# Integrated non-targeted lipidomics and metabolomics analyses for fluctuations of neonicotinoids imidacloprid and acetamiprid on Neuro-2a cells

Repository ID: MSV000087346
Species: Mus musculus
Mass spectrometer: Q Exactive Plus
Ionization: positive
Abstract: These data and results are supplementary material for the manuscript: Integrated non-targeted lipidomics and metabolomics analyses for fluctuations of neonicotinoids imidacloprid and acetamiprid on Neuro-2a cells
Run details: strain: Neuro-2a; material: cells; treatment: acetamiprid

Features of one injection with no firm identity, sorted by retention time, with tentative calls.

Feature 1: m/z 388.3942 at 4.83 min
58.066 : 7 (C3H8N+)
88.022 : 5
89.061 : 2
91.055 : 33 (C7H7+)
211.123 : 3
268.194 : 7
270.105 : 2
296.332 : 31 (C20H42N+ (C7H8 lost))
297.335 : 6
388.394 : 100 (precursor)
Interpretation: N-Benzyldimethylstearyl ammonium, CCCCCCCCCCCCCCCCCC[N+](C)(C)Cc1ccccc1 or a close isomer (C27H50N, [M]+). Likely class: Benzene and substituted derivatives. This scan alone may not settle the call.
Candidates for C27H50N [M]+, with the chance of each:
  90% N-Benzyldimethylstearyl ammonium, CCCCCCCCCCCCCCCCCC[N+](C)(C)Cc1ccccc1
  10% something else

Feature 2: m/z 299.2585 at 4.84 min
62.061 : 100
69.071 : 63 (C5H9+)
81.071 : 66 (C6H9+)
83.086 : 76 (C6H11+)
85.065 : 36 (C5H9O+)
95.086 : 91 (C7H11+)
97.102 : 90 (C7H13+)
109.102 : 69 (C8H13+)
111.117 : 45 (C8H15+)
123.117 : 47 (C9H15+)
Interpretation: C18H35O3+; most likely C18H34O3 as [M+H]+. No structure assigned. Likely class: Fatty Acyls.
Candidates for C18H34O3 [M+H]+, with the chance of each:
  46% 9-Oxooctadecanoic acid, CCCCCCCCCC(=O)CCCCCCCC(=O)O
  5% 10-Oxooctadecanoic acid, CCCCCCCCC(=O)CCCCCCCCC(=O)O
  4% FA 18:1+1O, CCCCCCCCC1OC1CCCCCCCC(=O)O
  45% something else

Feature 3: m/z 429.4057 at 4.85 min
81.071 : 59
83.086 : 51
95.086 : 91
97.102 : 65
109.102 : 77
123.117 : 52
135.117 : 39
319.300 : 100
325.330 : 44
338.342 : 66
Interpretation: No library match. Candidate ion formulas, none certain: C25H53N2O3+ 0.57. The first would be C25H52N2O3 as [M+H]+. If C25H53N2O3+: fragment formulas: 338.342 C22H44NO+, 319.300 C22H39O+, 135.117 C10H15+, 123.117 C9H15+, 109.102 C8H13+, 97.102 C7H13+, 95.086 C7H11+, 83.086 C6H11+, 81.071 C6H9+.

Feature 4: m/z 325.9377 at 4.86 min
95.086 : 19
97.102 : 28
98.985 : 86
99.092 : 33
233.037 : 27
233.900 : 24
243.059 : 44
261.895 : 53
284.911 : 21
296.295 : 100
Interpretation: Reads as inorganic or metal-containing ion. This scan alone may not settle the call.

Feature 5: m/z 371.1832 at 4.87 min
111.042 : 24 (C4H8NaO2+)
129.055 : 4 (C6H9O3+)
259.058 : 100 (C12H12NaO5+)
260.062 : 9
327.078 : 6
328.082 : 46
329.084 : 7
371.184 : 66 (precursor)
Interpretation: Best ion formula, uncertain: C20H28NaO5+.

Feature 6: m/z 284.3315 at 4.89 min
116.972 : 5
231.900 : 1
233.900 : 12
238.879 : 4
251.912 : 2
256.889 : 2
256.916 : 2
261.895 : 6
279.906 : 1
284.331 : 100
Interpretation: Reads as inorganic or metal-containing ion.

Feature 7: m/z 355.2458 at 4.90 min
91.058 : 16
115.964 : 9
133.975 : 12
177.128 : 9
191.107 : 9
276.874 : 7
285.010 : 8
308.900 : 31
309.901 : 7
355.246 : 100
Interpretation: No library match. No formula scored well.

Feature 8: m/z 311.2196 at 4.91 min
57.071 : 26 (C4H9+)
69.071 : 32 (C5H9+)
81.071 : 36 (C6H9+)
83.086 : 47 (C6H11+)
95.086 : 50 (C7H11+)
97.102 : 50 (C7H13+)
109.102 : 39 (C8H13+)
121.102 : 28 (C9H13+)
135.117 : 27 (C10H15+)
311.220 : 100 (precursor)
Interpretation: Best ion formula, uncertain: C16H32NaO4+.

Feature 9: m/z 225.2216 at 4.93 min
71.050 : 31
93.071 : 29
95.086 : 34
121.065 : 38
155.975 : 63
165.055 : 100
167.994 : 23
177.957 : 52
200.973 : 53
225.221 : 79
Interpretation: C15H29O+; most likely C15H28O as [M+H]+. No structure assigned.

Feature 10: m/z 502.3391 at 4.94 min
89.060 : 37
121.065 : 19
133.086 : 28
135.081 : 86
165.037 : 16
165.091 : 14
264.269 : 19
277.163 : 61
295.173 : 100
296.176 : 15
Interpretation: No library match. No formula scored well. By mass alone: 121.065 C8H9O+, 89.060 C4H9O2+. Commonly read as 89.060 (polyethylene glycol unit), though other structures fit.

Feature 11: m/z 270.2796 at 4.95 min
57.071 : 4 (C4H9+)
81.071 : 4 (C6H9+)
83.086 : 5 (C6H11+)
95.086 : 6 (C7H11+)
97.102 : 5 (C7H13+)
109.102 : 6 (C8H13+)
135.117 : 4 (C10H15+)
158.154 : 22 (C9H20NO+)
228.233 : 5 (C14H30NO+ (C3H6 lost))
270.280 : 100 (precursor)
Interpretation: C17H36NO+; most likely C17H35NO as [M+H]+. No structure assigned.

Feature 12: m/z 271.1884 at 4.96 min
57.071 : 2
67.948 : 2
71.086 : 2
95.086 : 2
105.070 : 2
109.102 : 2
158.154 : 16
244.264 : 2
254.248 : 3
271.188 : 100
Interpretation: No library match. No formula scored well. By mass alone: 71.086 C5H11+, 57.071 C4H9+.

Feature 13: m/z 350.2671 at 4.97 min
71.086 : 6 (C5H11+)
81.071 : 6 (C6H9+)
95.086 : 9 (C7H11+)
109.102 : 8 (C8H13+)
121.101 : 6 (C9H13+)
123.117 : 6 (C9H15+)
171.120 : 8
304.262 : 100 (C18H35NNaO+ (CH2O2 lost))
305.265 : 16
350.267 : 21 (precursor)
Interpretation: Best ion formula, uncertain: C19H37NNaO3+. Another ion of the same compound would help confirm this.

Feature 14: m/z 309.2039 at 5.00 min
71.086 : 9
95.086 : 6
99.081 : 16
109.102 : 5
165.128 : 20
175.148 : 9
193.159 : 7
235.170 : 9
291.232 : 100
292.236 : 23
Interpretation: The ion is C16H30NaO4+. Another ion of the same compound would help confirm this. Much of the strong signal is not assigned to this ion.

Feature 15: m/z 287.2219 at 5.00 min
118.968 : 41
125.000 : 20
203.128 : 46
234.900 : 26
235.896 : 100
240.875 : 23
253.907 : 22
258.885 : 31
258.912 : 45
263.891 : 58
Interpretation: C16H31O4+; most likely C16H30O4 as [M+H]+. No structure assigned. Much of the strong signal is not assigned to this ion.

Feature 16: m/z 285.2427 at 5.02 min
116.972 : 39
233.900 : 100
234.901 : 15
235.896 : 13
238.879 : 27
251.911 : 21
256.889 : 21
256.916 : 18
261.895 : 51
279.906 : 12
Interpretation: Best ion formula, uncertain: C17H33O3+. Another ion of the same compound would help confirm this.

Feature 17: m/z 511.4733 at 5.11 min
57.071 : 37 (C4H9+)
71.086 : 52 (C5H11+)
85.102 : 44 (C6H13+)
89.060 : 100
101.060 : 21 (C5H9O2+)
111.045 : 18 (C6H7O2+)
129.055 : 34 (C6H9O3+)
133.086 : 82
147.065 : 33 (C6H11O4+)
177.113 : 13
Interpretation: The ion is C32H63O4+. Likely class: Fatty Acyls. This scan alone may not settle the call.

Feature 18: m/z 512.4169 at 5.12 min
57.071 : 32 (C4H9+)
71.086 : 43 (C5H11+)
85.102 : 36 (C6H13+)
89.060 : 100 (C4H9O2+)
101.060 : 21 (C5H9O2+)
111.044 : 17 (C6H7O2+)
129.055 : 31 (C6H9O3+)
133.086 : 84 (C6H13O3+)
147.065 : 26 (C6H11O4+)
177.113 : 16 (C8H17O4+)
Interpretation: [M+NH4]+ of C26H54O8; a weak lead is Dodecylheptaglycol, CCCCCCCCCCCCOCCOCCOCCOCCOCCOCCOCCO or something close to it. Likely class: Organooxygen compounds.
Candidates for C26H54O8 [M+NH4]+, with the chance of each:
  51% Dodecylheptaglycol, CCCCCCCCCCCCOCCOCCOCCOCCOCCOCCOCCO
  49% something else

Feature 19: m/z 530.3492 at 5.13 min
85.065 : 12 (C5H9O+)
111.081 : 8 (C7H11O+)
127.076 : 7 (C7H11O2+)
133.102 : 100 (C10H13+)
134.105 : 8
149.096 : 27 (C10H13O+)
153.091 : 13 (C9H13O2+)
171.102 : 27 (C9H15O3+)
189.112 : 13 (C9H17O4+)
357.149 : 4
Interpretation: C31H48NO6+; most likely C31H44O6 as [M+NH4]+. No structure assigned. Likely class: Benzene and substituted derivatives.

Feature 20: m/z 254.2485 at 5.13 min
57.071 : 5 (C4H9+)
69.071 : 6 (C5H9+)
81.071 : 8 (C6H9+)
83.086 : 7 (C6H11+)
95.086 : 11 (C7H11+)
97.102 : 6 (C7H13+)
98.985 : 6
109.102 : 8 (C8H13+)
123.117 : 4 (C9H15+)
254.248 : 100 (precursor)
Interpretation: Best ion formula, uncertain: C16H32NO+. This scan alone may not settle the call.

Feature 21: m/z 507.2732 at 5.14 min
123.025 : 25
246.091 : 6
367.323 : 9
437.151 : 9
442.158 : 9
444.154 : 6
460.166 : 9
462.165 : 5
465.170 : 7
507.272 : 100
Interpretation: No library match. No formula scored well.

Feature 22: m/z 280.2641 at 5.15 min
69.071 : 31 (C5H9+)
81.071 : 60 (C6H9+)
83.086 : 49 (C6H11+)
95.086 : 73 (C7H11+)
97.102 : 46 (C7H13+)
109.102 : 67 (C8H13+)
123.117 : 39 (C9H15+)
149.024 : 100
245.227 : 65 (C18H29+ (H2O + NH3 lost))
263.237 : 67 (C18H31O+ (NH3 lost))
Interpretation: The ion is C18H34NO+.

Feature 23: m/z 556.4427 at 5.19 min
57.071 : 14 (C4H9+)
71.086 : 22 (C5H11+)
73.066 : 6 (C4H9O+)
85.102 : 19 (C6H13+)
89.060 : 100 (C4H9O2+)
107.071 : 6 (C4H11O3+)
117.092 : 5 (C6H13O2+)
130.087 : 9
133.086 : 49 (C6H13O3+)
177.112 : 10 (C8H17O4+)
Interpretation: [M+NH4]+ of C28H58O9; probably Octaethylene glycol monododecyl ether, CCCCCCCCCCCCOCCOCCOCCOCCOCCOCCOCCOCCO or a near isomer. Likely class: Organooxygen compounds.
Candidates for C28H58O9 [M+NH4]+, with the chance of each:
  74% Octaethylene glycol monododecyl ether, CCCCCCCCCCCCOCCOCCOCCOCCOCCOCCOCCOCCO
  26% something else

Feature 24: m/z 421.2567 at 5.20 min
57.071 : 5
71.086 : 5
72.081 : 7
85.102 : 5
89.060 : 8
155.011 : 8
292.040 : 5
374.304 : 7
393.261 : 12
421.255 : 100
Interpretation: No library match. No formula scored well. By mass alone: 89.060 C4H9O2+, 85.102 C6H13+, 72.081 C4H10N+, 71.086 C5H11+, 57.071 C4H9+. Commonly read as 89.060 (polyethylene glycol unit), though other structures fit.

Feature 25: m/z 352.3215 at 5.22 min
67.055 : 29 (C5H7+)
81.071 : 81 (C6H9+)
83.086 : 22 (C6H11+)
95.086 : 100 (C7H11+)
97.102 : 22 (C7H13+)
109.102 : 72 (C8H13+)
123.117 : 51 (C9H15+)
137.133 : 27 (C10H17+)
141.128 : 27 (C9H17O+)
335.295 : 38 (C22H39O2+ (NH3 lost))
Interpretation: Tentatively the lipid FA 22:3 (C22H38O2, [M+NH4]+).

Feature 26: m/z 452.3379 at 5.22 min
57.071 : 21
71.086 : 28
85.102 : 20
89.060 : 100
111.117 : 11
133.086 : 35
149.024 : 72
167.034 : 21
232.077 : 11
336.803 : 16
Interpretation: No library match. No formula scored well. By mass alone: 133.086 C6H13O3+, 111.117 C8H15+, 89.060 C4H9O2+, 85.102 C6H13+, 71.086 C5H11+, 57.071 C4H9+. Commonly read as 133.086 (polyethylene glycol unit), 89.060 (polyethylene glycol unit), though other structures fit.

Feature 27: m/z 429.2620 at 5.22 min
95.086 : 43 (C7H11+)
97.102 : 47 (C7H13+)
109.102 : 39 (C8H13+)
169.120 : 53 (C8H18NaO2+)
177.128 : 59 (C12H17O+)
189.016 : 100 (C8H6NaO4+)
301.141 : 48 (C16H22NaO4+)
317.136 : 44 (C16H22NaO5+)
338.342 : 56
429.261 : 95 (precursor)
Interpretation: Best ion formula, uncertain: C24H38NaO5+. This scan alone may not settle the call.

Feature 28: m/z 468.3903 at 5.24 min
57.071 : 15 (C4H9+)
71.086 : 22 (C5H11+)
73.066 : 4 (C4H9O+)
85.102 : 16 (C6H13+)
89.060 : 100
99.117 : 5 (C7H15+)
130.087 : 6
133.086 : 51
177.112 : 9
Interpretation: [M+NH4]+ of C24H50O7; a weak lead is Hexaethylene glycol monododecyl ether, CCCCCCCCCCCCOCCOCCOCCOCCOCCOCCO or something close to it. Likely class: Organooxygen compounds.
Candidates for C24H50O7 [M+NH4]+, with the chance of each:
  56% Hexaethylene glycol monododecyl ether, CCCCCCCCCCCCOCCOCCOCCOCCOCCOCCO
  44% something else

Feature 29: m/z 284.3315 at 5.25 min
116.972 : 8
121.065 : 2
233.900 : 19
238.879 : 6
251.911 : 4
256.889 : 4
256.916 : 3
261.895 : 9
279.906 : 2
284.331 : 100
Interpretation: Reads as inorganic or metal-containing ion.

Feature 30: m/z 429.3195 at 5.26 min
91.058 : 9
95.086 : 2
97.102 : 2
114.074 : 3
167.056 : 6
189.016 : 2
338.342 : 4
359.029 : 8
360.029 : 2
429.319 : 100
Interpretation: The ion is C22H46NaO6+. Another ion of the same compound would help confirm this.

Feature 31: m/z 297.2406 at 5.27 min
71.086 : 2 (C5H11+)
83.086 : 2 (C6H11+)
95.086 : 3 (C7H11+)
97.102 : 2 (C7H13+)
109.102 : 2 (C8H13+)
233.900 : 2
239.237 : 2 (C16H31O+ (H3NaO2 lost))
256.263 : 2
283.031 : 3
297.241 : 100 (precursor)
Interpretation: [M+Na]+ of C16H34O3; probably 2-(2-dodecoxyethoxy)ethanol, CCCCCCCCCCCCOCCOCCO or a near isomer. Likely class: Organooxygen compounds. Another ion of the same compound would help confirm this.

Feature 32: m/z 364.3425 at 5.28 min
57.071 : 18 (C4H9+)
71.086 : 24 (C5H11+)
85.102 : 20 (C6H13+)
89.060 : 100
90.064 : 4
97.102 : 4 (C7H13+)
107.071 : 6 (C4H11O3+)
133.086 : 31
151.097 : 6 (C6H15O4+)
Interpretation: [M+NH4]+ of C20H42O4; a weak lead is 2-[2-(2-tetradecoxyethoxy)ethoxy]ethanol, CCCCCCCCCCCCCCOCCOCCOCCO or something close to it. Likely class: Organooxygen compounds.
Candidates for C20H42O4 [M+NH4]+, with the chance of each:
  62% 2-[2-(2-tetradecoxyethoxy)ethoxy]ethanol, CCCCCCCCCCCCCCOCCOCCOCCO
  38% something else

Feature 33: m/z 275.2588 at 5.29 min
57.071 : 45 (C4H9+)
71.086 : 49 (C5H11+)
85.102 : 32 (C6H13+)
89.060 : 100
105.034 : 16
107.071 : 50 (C4H11O3+)
151.941 : 15
214.985 : 10
256.264 : 10
269.876 : 11
Interpretation: [M+H]+ of C16H34O3; a weak lead is 2-(2-dodecoxyethoxy)ethanol, CCCCCCCCCCCCOCCOCCO or something close to it. Likely class: Organooxygen compounds.
Candidates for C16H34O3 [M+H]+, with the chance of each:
  66% 2-(2-dodecoxyethoxy)ethanol, CCCCCCCCCCCCOCCOCCO
  34% something else

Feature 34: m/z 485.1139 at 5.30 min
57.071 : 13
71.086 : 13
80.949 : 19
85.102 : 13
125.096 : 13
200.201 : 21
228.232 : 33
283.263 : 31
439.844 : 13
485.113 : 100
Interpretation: Best ion formula, uncertain: C23H21F3N2NaO3S+. Another ion of the same compound would help confirm this.
